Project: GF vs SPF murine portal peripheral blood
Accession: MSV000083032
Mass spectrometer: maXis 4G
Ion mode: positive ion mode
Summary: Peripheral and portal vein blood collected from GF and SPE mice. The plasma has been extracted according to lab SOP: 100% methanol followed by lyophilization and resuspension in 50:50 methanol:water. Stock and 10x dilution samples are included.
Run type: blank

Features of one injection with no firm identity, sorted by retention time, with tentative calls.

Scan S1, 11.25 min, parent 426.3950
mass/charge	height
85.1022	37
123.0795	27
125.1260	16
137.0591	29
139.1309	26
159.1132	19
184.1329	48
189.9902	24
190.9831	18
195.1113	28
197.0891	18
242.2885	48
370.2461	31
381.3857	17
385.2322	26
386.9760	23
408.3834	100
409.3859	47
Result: Formula: undetermined. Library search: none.

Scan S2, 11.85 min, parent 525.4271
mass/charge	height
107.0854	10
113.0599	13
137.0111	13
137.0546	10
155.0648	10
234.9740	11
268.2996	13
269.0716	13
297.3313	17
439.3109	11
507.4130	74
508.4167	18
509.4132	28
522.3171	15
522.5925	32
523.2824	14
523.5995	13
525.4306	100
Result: Formula: undetermined. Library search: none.

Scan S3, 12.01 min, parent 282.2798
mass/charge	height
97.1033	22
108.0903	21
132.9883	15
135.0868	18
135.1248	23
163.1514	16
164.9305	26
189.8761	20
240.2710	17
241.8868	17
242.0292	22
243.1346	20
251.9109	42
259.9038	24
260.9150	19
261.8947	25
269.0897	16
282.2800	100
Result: Best ion formula, uncertain: C18H36NO+. This scan alone may not settle the call. Much of the strong signal is not assigned to this ion.
